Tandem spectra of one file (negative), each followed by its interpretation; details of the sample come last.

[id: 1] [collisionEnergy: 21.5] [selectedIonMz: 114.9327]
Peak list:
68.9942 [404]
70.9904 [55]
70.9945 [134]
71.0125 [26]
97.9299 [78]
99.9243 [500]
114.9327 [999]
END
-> Likely inorganic or metal-containing ion. This scan alone may not settle the call. Elutes at 20.6 min.

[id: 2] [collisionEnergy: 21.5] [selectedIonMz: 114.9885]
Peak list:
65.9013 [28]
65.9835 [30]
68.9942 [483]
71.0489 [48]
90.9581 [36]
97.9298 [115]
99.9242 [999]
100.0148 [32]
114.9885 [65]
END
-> Likely inorganic or metal-containing ion. This scan alone may not settle the call. The spectrum may be mixed. Elutes at 20.6 min.

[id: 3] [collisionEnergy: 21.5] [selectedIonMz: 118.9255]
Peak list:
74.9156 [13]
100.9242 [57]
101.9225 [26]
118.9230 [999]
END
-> Likely inorganic or metal-containing ion. This scan alone may not settle the call. Elutes at 20.6 min.

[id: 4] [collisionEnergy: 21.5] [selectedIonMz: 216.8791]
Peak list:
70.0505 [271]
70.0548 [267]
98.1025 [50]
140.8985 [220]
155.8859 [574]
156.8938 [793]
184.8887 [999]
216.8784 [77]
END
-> Likely inorganic or metal-containing ion. Elutes at 20.6 min.

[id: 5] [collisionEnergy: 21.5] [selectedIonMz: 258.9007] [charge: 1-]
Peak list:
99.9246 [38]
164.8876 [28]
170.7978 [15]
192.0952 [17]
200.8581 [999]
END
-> Likely inorganic or metal-containing ion. This scan alone may not settle the call. Elutes at 20.6 min.

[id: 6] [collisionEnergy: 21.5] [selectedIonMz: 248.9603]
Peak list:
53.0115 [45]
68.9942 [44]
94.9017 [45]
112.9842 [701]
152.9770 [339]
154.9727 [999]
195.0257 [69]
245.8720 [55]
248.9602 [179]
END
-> Likely inorganic or metal-containing ion. Elutes at 20.6 min.

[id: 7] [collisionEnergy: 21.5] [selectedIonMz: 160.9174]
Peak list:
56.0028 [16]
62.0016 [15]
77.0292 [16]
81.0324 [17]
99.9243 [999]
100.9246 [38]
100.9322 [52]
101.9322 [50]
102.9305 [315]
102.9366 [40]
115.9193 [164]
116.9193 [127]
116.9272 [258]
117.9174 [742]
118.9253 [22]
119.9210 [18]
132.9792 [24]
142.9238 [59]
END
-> Likely inorganic or metal-containing ion. The spectrum may be mixed. Elutes at 20.6 min.

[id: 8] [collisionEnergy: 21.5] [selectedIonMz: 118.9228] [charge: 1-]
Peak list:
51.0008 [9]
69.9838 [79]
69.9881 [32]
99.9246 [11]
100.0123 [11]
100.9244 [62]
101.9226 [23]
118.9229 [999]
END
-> Likely inorganic or metal-containing ion. Elutes at 20.6 min.

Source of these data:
Sample origin: Solanum lycopersicum
MS platform: Thermo Q Exactive Plus Orbitrap
Extract: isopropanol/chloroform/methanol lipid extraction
Treatment: control (no waterlogging)
Method: C30 reversed phase, negative mode
Strain: Moneymaker
Material: roots
Title: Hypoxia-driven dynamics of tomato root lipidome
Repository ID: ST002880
